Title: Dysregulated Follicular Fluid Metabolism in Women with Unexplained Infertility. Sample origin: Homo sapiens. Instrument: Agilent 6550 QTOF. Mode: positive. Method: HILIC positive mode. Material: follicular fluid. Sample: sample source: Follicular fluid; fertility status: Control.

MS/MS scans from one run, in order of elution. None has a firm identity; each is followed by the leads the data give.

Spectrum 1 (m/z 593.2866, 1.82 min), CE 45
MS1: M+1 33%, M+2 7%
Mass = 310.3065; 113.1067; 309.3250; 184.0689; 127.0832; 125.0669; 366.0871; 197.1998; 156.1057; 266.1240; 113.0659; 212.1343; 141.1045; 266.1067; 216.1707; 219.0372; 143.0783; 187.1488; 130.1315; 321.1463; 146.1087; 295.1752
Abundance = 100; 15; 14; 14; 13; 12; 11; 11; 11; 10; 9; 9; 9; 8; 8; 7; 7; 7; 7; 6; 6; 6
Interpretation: Ion formula C26H45N2O13+; adduct and structure open. Another ion of the same compound would help confirm this. Much of the strong signal is not assigned to this ion.

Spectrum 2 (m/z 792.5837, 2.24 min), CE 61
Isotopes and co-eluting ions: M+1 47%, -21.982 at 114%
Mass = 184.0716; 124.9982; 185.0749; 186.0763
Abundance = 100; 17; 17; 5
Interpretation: Likely the lipid PC O-38:6 (C46H82NO7P, [M+H]+).
Assigned peaks: 184.0716: C5H15NO4P+ | 124.9982: C2H6O4P+

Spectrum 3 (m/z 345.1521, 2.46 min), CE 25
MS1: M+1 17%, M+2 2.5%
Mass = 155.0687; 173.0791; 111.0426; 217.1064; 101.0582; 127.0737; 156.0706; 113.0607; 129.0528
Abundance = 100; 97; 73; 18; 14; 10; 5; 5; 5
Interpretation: Best ion formula, uncertain: C16H25O8+.
Assigned peaks: 173.0791: C8H13O4+ | 155.0687: C8H11O3+ | 129.0528: C6H9O3+ | 127.0737: C7H11O2+ | 111.0426: C6H7O2+ | 101.0582: C5H9O2+

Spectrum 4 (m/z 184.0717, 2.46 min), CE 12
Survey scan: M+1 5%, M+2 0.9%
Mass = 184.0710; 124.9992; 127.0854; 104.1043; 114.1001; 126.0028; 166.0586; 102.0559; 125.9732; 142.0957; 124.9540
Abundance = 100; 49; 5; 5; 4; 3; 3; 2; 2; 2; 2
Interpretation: Best ion formula, uncertain: C5H15NO4P+. May be an in-source fragment.
Assigned peaks: 184.0710: C5H15NO4P+ precursor | 124.9992: C2H6O4P+

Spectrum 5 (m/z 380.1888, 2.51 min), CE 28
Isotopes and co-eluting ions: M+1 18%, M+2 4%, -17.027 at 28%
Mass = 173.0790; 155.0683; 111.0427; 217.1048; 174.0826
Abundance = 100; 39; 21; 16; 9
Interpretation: Tentatively O=C(O)CCCCC(=O)OCCOCCOC(=O)CCCCC(=O)O or a related isomer (C16H26O9, [M+NH4]+). Likely class: Carboxylic acids and derivatives.
Assigned peaks: 217.1048: C10H17O5+ | 173.0790: C8H13O4+ | 155.0683: C8H11O3+ | 111.0427: C6H7O2+
Chance of each structure for C16H26O9 [M+NH4]+: O=C(O)CCCCC(=O)OCCOCCOC(=O)CCCCC(=O)O (0.45) | something else (0.55)

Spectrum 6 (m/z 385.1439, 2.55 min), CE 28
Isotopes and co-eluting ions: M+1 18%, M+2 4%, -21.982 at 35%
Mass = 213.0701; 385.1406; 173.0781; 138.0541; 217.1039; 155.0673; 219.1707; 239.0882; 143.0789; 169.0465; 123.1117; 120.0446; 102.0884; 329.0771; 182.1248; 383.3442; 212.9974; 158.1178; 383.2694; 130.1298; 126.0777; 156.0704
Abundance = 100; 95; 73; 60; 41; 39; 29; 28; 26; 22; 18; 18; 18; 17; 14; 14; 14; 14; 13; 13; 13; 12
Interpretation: Low-mass fragments fit 138.0541 C7H8NO2+. No formula scored well. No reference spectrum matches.

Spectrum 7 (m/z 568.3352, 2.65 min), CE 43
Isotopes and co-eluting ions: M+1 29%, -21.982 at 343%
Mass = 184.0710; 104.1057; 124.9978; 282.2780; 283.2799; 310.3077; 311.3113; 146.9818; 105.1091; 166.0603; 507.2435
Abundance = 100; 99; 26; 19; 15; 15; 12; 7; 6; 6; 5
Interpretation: Ion C30H51NO7P+, likely [M+H]+ of C30H50NO7P; structure open. Likely class: Glycerophospholipids.
Assigned peaks: 310.3077: C20H40NO+ | 184.0710: C5H15NO4P+ | 124.9978: C2H6O4P+ | 104.1057: C5H14NO+

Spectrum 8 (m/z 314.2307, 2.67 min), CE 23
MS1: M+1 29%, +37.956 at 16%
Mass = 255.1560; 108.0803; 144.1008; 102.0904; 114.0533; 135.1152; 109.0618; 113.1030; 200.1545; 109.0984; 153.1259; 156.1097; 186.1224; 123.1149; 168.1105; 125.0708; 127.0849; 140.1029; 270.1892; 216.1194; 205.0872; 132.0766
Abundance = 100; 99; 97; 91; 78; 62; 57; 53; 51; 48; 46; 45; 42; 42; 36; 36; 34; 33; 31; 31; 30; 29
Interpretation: Low-mass fragments fit 153.1259 C10H17O+, 144.1008 C7H14NO2+, 108.0803 C7H10N+, 102.0904 C5H12NO+. No formula scored well. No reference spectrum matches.

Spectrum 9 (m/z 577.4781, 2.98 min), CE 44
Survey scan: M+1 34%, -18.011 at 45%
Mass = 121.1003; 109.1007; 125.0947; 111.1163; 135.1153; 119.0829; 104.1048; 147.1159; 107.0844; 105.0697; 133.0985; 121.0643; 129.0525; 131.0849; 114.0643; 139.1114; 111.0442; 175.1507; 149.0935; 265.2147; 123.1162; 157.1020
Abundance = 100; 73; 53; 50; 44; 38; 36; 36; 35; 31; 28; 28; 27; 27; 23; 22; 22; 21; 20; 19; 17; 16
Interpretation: Low-mass fragments fit 147.1159 C11H15+, 135.1153 C10H15+, 131.0849 C10H11+, 125.0947 C8H13O+, 123.1162 C9H15+, 121.1003 C9H13+, 111.1163 C8H15+, 109.1007 C8H13+, 107.0844 C8H11+. No formula scored well. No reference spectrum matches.

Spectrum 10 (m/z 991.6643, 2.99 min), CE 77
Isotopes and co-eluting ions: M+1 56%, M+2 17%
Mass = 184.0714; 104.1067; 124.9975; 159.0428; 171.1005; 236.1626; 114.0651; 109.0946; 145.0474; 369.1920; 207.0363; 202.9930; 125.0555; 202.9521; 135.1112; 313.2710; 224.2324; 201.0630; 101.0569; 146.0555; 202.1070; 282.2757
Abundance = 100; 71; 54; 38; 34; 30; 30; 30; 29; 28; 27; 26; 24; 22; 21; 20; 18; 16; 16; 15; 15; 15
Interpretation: Best ion formula, uncertain: C48H101N2O14P2+. Another ion of the same compound would help confirm this.
Assigned peaks: 313.2710: C19H37O3+ | 236.1626: C14H22NO2+ | 207.0363: C2H12N2O7P+ | 202.9930: C3H8O8P+ | 184.0714: C5H15NO4P+ | 171.1005: C9H15O3+ | 145.0474: C6H9O4+ | 135.1112: C5H15N2O2+ | 125.0555: C2H9N2O4+ | 124.9975: C4HN2O3+ | 104.1067: C5H14NO+

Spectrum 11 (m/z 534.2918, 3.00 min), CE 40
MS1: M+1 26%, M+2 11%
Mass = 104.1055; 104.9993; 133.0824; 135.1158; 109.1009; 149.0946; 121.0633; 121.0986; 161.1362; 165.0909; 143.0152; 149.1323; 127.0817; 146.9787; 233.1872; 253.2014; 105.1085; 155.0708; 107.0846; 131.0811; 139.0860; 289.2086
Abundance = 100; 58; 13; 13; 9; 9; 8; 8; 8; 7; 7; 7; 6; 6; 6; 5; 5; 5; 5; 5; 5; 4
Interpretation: Likely the lipid LPC 16:0 (C24H50NO7P, [M+K]+). This scan alone may not settle the call.
Assigned peaks: 233.1872: C16H25O+ | 149.0946: C10H13O+ | 135.1158: C10H15+ | 121.0633: C8H9O+ | 109.1009: C8H13+ | 107.0846: C8H11+ | 104.1055: C5H14NO+

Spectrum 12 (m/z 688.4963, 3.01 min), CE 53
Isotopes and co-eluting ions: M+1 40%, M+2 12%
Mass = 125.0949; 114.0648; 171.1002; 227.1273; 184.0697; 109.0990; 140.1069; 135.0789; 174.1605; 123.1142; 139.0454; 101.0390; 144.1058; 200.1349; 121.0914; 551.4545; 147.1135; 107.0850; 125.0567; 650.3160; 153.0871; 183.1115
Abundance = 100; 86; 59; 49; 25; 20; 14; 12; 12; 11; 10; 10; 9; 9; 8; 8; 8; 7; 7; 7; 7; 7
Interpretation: Low-mass fragments fit 171.1002 C9H15O3+, 135.0789 C9H11O+, 125.0949 C8H13O+, 114.0648 C4H8N3O+, 107.0850 C8H11+. No formula scored well. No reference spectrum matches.

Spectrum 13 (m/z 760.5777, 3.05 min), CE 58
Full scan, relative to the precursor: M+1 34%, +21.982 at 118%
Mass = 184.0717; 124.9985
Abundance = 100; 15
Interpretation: Ion C42H83NO8P+, likely [M+H]+ of C42H82NO8P; structure open. Likely class: Glycerophospholipids.
Assigned peaks: 184.0717: C5H15NO4P+ | 124.9985: C2H6O4P+

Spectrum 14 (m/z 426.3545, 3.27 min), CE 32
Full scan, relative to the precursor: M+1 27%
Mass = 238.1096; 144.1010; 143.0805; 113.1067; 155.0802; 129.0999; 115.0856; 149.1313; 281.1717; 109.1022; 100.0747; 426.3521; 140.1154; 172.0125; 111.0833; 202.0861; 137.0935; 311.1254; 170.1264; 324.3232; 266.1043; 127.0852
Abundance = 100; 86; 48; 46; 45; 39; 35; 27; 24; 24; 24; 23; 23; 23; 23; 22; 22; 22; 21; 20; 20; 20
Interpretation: Best ion formula, uncertain: C25H48NO4+. This scan alone may not settle the call. Much of the strong signal is not assigned to this ion.

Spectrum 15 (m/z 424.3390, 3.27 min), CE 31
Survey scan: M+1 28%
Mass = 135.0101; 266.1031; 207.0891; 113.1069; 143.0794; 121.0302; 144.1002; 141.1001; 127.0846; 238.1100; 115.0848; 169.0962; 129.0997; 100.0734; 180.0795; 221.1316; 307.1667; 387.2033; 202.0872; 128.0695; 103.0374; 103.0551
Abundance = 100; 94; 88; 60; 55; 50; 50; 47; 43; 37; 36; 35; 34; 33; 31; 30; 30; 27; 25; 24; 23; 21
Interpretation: Low-mass fragments fit 169.0962 C8H13N2O2+, 128.0695 C6H10NO2+. No formula scored well. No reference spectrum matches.

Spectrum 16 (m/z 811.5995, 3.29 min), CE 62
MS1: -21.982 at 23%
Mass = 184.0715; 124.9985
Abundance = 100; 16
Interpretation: Likely the lipid PC 38:4 (C46H84NO8P, [M+H]+). What was isolated is the M+1 isotope of that ion.

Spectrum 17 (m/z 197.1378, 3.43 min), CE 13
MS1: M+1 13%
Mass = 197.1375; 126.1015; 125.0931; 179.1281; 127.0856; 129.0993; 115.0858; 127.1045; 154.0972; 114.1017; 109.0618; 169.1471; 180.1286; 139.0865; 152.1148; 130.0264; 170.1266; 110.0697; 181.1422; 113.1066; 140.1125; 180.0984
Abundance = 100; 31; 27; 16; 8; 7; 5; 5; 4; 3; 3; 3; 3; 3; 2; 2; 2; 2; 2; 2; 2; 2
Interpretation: Mass differences fit H2O to 179.1281. Low-mass fragments fit 127.0856 C6H11N2O+, 126.1015 C6H12N3+, 115.0858 C5H11N2O+, 114.1017 C5H12N3+, 113.1066 C6H13N2+. No formula scored well. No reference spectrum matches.

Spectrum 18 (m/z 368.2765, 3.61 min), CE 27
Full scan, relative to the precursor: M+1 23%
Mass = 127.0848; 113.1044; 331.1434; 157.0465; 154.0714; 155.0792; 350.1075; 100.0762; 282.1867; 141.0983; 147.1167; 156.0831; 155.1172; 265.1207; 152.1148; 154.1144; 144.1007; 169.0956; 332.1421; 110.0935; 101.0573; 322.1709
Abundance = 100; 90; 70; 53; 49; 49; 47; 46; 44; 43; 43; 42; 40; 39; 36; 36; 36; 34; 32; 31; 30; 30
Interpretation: Best ion formula, uncertain: C21H38NO4+. This scan alone may not settle the call.

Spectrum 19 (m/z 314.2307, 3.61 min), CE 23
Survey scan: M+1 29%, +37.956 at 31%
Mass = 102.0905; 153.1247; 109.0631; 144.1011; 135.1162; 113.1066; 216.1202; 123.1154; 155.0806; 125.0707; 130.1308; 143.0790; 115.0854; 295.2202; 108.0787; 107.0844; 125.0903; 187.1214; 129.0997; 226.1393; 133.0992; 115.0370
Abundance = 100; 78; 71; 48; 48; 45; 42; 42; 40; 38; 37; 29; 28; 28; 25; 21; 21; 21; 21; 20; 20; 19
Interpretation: Low-mass fragments fit 144.1011 C7H14NO2+, 135.1162 C10H15+, 123.1154 C9H15+, 113.1066 C6H13N2+, 107.0844 C8H11+, 102.0905 C5H12NO+. No formula scored well. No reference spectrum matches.

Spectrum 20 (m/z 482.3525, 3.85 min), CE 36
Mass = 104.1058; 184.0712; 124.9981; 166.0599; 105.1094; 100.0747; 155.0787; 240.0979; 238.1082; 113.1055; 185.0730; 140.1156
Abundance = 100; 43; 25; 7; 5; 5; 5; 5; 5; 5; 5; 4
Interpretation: Low-mass fragments fit 104.1058 C5H14NO+, 100.0747 C5H10NO+. Commonly read as 104.1058 (choline), though other structures fit. No formula scored well. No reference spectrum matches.

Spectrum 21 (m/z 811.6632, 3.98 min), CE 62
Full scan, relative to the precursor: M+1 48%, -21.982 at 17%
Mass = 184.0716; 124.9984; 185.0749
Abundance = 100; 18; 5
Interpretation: Tentatively the lipid SM 42:3;O2 (C47H91N2O6P, [M+H]+).
Assigned peaks: 184.0716: C5H15NO4P+ | 124.9984: C2H6O4P+

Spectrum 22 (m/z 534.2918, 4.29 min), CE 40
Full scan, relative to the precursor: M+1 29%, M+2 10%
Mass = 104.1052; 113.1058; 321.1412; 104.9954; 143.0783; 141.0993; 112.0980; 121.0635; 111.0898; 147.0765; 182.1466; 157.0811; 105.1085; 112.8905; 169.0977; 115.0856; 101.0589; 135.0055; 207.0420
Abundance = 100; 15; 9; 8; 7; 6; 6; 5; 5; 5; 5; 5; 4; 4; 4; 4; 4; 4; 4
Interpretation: Likely the lipid LPC 16:0 (C24H50NO7P, [M+K]+). This scan alone may not settle the call.
Assigned peaks: 121.0635: C8H9O+ | 104.1052: C5H14NO+ | 101.0589: C5H9O2+
